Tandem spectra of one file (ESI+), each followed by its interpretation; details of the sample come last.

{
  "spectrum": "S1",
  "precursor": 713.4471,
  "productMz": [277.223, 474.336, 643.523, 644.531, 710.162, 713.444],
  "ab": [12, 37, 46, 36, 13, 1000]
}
Tentative composition C36H66NaO12+. Another ion of the same compound would help confirm this. It comes off at 11.5 min.

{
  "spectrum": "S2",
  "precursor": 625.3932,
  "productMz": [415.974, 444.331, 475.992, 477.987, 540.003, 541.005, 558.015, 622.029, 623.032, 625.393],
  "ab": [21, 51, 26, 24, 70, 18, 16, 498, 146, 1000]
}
Composition C32H58NaO10+; not identified further. Another ion of the same compound would help confirm this. It comes off at 11.6 min.

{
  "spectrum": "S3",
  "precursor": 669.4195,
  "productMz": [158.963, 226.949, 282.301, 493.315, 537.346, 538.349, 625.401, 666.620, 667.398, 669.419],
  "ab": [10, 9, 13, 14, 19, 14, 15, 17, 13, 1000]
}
Composition C34H62NaO11+; not identified further. Another ion of the same compound would help confirm this. It comes off at 12.0 min.

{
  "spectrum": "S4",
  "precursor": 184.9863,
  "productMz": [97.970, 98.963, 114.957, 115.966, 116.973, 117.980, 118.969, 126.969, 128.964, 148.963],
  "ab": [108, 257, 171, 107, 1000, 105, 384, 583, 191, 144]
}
Likely inorganic or metal-containing ion. It comes off at 12.2 min.

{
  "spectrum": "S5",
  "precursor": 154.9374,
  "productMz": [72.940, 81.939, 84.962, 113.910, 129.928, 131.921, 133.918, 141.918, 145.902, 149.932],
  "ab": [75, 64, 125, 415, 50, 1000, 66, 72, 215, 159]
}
Likely inorganic or metal-containing ion. It comes off at 12.3 min.

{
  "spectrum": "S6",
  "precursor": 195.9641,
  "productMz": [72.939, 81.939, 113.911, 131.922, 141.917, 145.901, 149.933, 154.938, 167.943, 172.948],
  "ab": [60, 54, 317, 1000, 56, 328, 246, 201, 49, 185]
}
Likely inorganic or metal-containing ion. It comes off at 12.3 min.

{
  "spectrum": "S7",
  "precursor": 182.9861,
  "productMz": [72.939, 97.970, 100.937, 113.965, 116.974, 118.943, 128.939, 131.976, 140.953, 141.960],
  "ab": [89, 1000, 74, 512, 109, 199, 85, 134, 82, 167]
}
Likely inorganic or metal-containing ion. It comes off at 12.4 min.

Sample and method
Source: Homo sapiens
Instrument: maXis
Preparation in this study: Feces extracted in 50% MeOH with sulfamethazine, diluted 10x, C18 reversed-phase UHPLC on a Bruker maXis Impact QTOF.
Sample metadata: treatment: with buffer; clinical group: HIV infection with opioid and methamphetamine addiction; method: C18 RP-UHPLC, Bruker maXis Impact; extract: 50% methanol; material: feces
Study: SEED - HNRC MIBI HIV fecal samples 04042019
